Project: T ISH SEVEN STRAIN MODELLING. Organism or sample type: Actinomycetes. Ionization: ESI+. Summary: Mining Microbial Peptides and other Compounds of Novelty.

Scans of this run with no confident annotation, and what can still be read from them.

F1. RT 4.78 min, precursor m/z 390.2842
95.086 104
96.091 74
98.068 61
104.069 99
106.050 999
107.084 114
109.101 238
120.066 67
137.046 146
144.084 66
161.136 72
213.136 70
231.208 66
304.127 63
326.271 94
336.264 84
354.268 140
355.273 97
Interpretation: Best ion formula, uncertain: C20H40NO6+.
Assigned peaks: m/z 95.086 C7H11+ | m/z 104.069 C4H10NO2+ | m/z 106.050 C3H8NO3+ | m/z 107.084 C8H11+ | m/z 109.101 C8H13+ | m/z 120.066 C4H10NO3+

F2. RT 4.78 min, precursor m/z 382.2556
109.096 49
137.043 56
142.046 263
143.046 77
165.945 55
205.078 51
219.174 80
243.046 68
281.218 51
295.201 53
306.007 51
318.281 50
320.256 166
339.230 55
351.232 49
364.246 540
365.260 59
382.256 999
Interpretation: Best ion formula, uncertain: C19H37NNaO5+.
Assigned peaks: m/z 137.043 C4H9O5+ | m/z 142.046 C4H9NNaO3+ | m/z 320.256 C18H35NNaO2+ | m/z 364.246 C19H35NNaO4+ | m/z 382.256 precursor

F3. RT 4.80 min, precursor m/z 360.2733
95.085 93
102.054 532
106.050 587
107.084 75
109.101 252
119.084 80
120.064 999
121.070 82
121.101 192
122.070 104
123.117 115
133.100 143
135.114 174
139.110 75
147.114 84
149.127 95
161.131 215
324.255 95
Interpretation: C19H38NO5+; most likely C19H37NO5 as [M+H]+. No structure assigned.
Assigned peaks: m/z 95.085 C7H11+ | m/z 102.054 C4H8NO2+ | m/z 106.050 C3H8NO3+ | m/z 107.084 C8H11+ | m/z 109.101 C8H13+ | m/z 119.084 C9H11+ | m/z 121.101 C9H13+ | m/z 123.117 C9H15+ | m/z 133.100 C10H13+ | m/z 161.131 C12H17+ | m/z 324.255 C19H34NO3+
